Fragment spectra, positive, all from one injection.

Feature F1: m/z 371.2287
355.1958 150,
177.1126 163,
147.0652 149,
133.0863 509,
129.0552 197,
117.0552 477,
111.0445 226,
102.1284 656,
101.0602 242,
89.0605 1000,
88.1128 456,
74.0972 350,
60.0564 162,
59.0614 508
[M+H]+ of C16H34O9; best candidate, uncertain: Octaethylene glycol, OCCOCCOCCOCCOCCOCCOCCOCCO. Confidence 0.59. Retention 104 s.
Candidates for C16H34O9 [M+H]+, with the chance of each: Octaethylene glycol, OCCOCCOCCOCCOCCOCCOCCOCCO: 0.59; something else: 0.41

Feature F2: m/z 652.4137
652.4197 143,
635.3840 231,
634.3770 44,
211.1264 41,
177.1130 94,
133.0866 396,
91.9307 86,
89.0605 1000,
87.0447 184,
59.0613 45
Likely HO-PEG14-OH, OCCOCCOCCOCCOCCOCCOCCOCCOCCOCCOCCOCCOCCOCCO (C28H58O15, [M+NH4]+). Class: Organooxygen compounds. Confidence 0.84. Retention 104 s.
Candidates for C28H58O15 [M+NH4]+, with the chance of each: HO-PEG14-OH, OCCOCCOCCOCCOCCOCCOCCOCCOCCOCCOCCOCCOCCOCCO: 0.84; something else: 0.16

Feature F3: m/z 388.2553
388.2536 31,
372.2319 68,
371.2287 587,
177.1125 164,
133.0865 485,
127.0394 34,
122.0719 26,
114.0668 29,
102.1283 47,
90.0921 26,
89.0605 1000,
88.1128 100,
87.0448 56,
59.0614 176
Neutral losses: NH3 to 371.2287. Likely Octaethylene glycol, OCCOCCOCCOCCOCCOCCOCCOCCO (C16H34O9, [M+NH4]+). Class: Organooxygen compounds. Confidence 0.89. Retention 105 s.
Candidates for C16H34O9 [M+NH4]+, with the chance of each: Octaethylene glycol, OCCOCCOCCOCCOCCOCCOCCOCCO: 0.89; something else: 0.11

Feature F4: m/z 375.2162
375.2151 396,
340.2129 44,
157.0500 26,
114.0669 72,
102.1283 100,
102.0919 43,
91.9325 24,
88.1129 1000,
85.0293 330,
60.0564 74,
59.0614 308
Composition C22H31O5+; not identified further. This scan alone may not settle the call. Some main peaks are unassigned, so the spectrum may be mixed. Retention 105 s.

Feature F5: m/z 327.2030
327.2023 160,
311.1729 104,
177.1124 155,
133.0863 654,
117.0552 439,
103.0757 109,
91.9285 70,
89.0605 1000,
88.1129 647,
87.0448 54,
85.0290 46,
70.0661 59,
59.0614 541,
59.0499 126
Best structure, with high confidence: heptaethylene glycol, OCCOCCOCCOCCOCCOCCOCCO (C14H30O8, [M+H]+). This scan alone may not settle the call. Confidence 0.93. Retention 105 s.
Candidates for C14H30O8 [M+H]+, with the chance of each: heptaethylene glycol, OCCOCCOCCOCCOCCOCCOCCO: 0.93; something else: 0.07

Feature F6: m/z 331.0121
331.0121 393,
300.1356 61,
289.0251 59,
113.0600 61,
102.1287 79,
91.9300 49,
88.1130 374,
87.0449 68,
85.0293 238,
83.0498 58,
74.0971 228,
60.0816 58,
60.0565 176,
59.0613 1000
Ion formula probably C7H18KO8P2+. This ion alone may not settle the call. Some main peaks are unassigned, so the spectrum may be mixed. Retention 106 s.

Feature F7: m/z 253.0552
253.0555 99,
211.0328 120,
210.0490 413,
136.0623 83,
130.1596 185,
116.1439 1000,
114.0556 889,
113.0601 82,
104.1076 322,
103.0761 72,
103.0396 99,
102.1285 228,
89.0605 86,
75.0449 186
Neutral losses: HNCO to 210.0490. Ion formula probably C7H10N4NaO5+. This ion alone may not settle the call. Retention 107 s.

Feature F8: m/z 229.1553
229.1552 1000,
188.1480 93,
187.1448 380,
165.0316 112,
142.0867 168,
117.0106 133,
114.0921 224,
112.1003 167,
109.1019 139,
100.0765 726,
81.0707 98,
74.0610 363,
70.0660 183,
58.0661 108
Neutral losses: C2H2O to 187.1448. Ion formula probably C11H21N2O3+. Confidence 0.58. Retention 107 s.

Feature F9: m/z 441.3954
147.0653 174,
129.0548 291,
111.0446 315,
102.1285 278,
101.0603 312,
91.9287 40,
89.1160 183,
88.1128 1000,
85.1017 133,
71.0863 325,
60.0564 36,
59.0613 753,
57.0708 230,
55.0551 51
C27H53O4+; most likely C27H52O4 as [M+H]+. No structure assigned. Some main peaks are unassigned, so the spectrum may be mixed. Retention 107 s.

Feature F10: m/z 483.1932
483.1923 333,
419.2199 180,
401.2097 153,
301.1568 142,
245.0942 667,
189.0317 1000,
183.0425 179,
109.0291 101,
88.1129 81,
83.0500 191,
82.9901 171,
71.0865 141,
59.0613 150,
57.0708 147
Reads as metal adduct ion. Confidence 0.58. Retention 108 s.

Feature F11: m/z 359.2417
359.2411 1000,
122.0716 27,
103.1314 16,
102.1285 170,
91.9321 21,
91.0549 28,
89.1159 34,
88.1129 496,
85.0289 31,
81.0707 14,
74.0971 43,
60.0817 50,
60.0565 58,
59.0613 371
Composition C17H36NaO6+; not identified further. This ion alone may not settle the call. Some main peaks are unassigned, so the spectrum may be mixed. Retention 108 s.

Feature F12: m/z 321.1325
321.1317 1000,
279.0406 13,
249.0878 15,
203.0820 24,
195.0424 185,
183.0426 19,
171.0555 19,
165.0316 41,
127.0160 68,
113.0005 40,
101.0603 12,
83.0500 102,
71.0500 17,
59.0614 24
Composition C15H22NaO6+; not identified further. This ion alone may not settle the call. Retention 109 s.

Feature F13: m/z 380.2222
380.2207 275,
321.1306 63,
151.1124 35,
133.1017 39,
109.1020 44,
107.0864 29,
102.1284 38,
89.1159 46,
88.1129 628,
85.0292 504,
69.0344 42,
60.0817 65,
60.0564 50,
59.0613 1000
Ion formula probably C24H30NO3+. This ion alone may not settle the call. Confidence 0.70. Retention 110 s.

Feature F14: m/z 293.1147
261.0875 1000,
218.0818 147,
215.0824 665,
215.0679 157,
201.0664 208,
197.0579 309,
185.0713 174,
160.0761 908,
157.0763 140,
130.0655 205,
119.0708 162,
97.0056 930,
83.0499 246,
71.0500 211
Probably not a sample metabolite as such: calcium adduct ion, CaC11H22N2O3Na+. Confidence 0.67. Retention 110 s.

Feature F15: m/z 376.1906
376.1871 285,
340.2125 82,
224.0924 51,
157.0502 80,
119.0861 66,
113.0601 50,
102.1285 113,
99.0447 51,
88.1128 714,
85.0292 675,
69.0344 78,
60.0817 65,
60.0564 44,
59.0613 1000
Low-mass fragments fit 119.0861 C9H11+, 102.1285 C6H16N+, 88.1128 C5H14N+, 85.0292 C4H5O2+, 60.0817 C3H10N+, 59.0613 C2H7N2+. Ranked ion formulas (unconfirmed): C16H30N3O5S+ 0.11. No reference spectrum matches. Retention 110 s.

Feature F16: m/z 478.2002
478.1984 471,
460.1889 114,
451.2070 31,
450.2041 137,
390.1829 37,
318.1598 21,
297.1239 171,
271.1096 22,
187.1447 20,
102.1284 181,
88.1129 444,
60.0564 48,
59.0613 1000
Ion formula probably C26H28N3O6+. This scan alone may not settle the call. Confidence 0.58. Retention 110 s.

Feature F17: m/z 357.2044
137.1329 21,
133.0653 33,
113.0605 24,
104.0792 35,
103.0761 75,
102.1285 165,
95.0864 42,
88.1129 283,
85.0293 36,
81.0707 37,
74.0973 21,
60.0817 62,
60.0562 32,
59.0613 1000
Low-mass fragments fit 102.1285 C6H16N+, 88.1129 C5H14N+, 60.0817 C3H10N+, 59.0613 C2H7N2+. No confident formula. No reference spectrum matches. Retention 111 s.

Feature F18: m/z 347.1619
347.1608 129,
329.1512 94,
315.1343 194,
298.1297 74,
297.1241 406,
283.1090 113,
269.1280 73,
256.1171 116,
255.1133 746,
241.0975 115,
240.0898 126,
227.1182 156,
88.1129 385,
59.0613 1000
C18H23N2O5+; most likely C18H22N2O5 as [M+H]+. No structure assigned. This scan alone may not settle the call. Confidence 0.89. Retention 111 s.

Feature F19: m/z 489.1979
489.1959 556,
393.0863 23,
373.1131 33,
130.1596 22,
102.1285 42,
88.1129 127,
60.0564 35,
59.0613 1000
Composition C20H34NaO12+; not identified further. This ion alone may not settle the call. Some main peaks are unassigned, so the spectrum may be mixed. Retention 112 s.

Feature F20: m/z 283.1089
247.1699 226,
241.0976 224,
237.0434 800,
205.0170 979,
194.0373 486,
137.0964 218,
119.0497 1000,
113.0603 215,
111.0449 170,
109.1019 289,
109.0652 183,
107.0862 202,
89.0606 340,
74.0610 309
C16H15N2O3+; most likely C16H14N2O3 as [M+H]+. No structure assigned. This scan alone may not settle the call. Confidence 0.75. Retention 112 s.

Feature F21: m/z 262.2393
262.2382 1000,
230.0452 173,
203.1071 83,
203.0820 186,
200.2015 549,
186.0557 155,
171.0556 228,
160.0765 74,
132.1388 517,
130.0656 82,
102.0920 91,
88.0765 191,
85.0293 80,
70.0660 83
[M+H]+ of C14H31NO3; best candidate, uncertain: 2-[2-(2-hydroxyethoxy)ethyl-octylamino]ethanol, CCCCCCCCN(CCO)CCOCCO. Confidence 0.50. Retention 112 s.
Candidates for C14H31NO3 [M+H]+, with the chance of each: 2-[2-(2-hydroxyethoxy)ethyl-octylamino]ethanol, CCCCCCCCN(CCO)CCOCCO: 0.50; something else: 0.50

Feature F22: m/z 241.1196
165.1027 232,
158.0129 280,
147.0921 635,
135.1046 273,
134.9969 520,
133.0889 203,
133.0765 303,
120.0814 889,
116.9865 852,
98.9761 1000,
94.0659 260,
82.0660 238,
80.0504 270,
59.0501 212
Low-mass fragments fit 120.0814 C8H10N+, 94.0659 C6H8N+, 82.0660 C5H8N+, 80.0504 C5H6N+, 59.0501 C3H7O+. No confident formula. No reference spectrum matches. Retention 112 s.

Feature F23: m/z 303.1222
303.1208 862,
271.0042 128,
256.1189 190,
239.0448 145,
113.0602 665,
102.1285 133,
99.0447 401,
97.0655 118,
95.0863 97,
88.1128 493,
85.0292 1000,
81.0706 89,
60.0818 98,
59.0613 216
Low-mass fragments fit 102.1285 C6H16N+, 95.0863 C7H11+, 88.1128 C5H14N+, 85.0292 C4H5O2+, 81.0706 C6H9+, 60.0818 C3H10N+, 59.0613 C2H7N2+. No confident formula. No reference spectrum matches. Retention 112 s.

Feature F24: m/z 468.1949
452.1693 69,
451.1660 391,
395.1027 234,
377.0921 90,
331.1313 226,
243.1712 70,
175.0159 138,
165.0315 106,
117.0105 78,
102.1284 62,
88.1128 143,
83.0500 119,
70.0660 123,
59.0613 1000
Low-mass fragments fit 102.1284 C6H16N+, 88.1128 C5H14N+, 70.0660 C4H8N+, 59.0613 C2H7N2+. No confident formula. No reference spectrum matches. Retention 113 s.

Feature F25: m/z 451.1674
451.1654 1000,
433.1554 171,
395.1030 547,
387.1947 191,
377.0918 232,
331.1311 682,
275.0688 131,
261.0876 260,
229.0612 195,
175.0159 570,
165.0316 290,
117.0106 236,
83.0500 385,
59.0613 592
Ion formula probably C19H33O8P2+. Confidence 0.61. Retention 113 s.

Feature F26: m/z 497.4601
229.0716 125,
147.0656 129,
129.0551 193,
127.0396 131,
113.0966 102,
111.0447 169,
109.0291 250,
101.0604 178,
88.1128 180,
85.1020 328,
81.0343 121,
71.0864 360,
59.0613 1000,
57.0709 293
Composition C31H61O4+; not identified further. Class: Fatty Acyls. This scan alone may not settle the call. Confidence 0.91. Retention 114 s.

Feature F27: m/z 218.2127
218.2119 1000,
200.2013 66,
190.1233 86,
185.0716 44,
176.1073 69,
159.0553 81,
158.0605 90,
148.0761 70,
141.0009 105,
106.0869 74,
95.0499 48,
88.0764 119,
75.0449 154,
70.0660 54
C12H28NO2+; most likely C12H27NO2 as [M+H]+. No structure assigned. Retention 114 s.

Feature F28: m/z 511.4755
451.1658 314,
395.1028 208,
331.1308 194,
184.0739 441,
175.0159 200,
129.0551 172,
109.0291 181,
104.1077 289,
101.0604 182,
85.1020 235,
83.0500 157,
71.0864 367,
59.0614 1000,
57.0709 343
Low-mass fragments fit 104.1077 C5H14NO+, 85.1020 C6H13+, 71.0864 C5H11+, 59.0614 C2H7N2+, 57.0709 C4H9+. No confident formula. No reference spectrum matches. Retention 114 s.

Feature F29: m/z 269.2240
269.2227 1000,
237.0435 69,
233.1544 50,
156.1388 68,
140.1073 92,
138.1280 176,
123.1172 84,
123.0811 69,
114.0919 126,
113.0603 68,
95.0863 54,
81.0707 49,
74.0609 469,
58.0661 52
Low-mass fragments fit 95.0863 C7H11+, 81.0707 C6H9+, 74.0609 C3H8NO+, 58.0661 C3H8N+. Ranked ion formulas (unconfirmed): C15H29N2O2+ 0.22. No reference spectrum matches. Retention 114 s.

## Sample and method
Organism: Homo sapiens
Instrument: Q-Exactive
Preparation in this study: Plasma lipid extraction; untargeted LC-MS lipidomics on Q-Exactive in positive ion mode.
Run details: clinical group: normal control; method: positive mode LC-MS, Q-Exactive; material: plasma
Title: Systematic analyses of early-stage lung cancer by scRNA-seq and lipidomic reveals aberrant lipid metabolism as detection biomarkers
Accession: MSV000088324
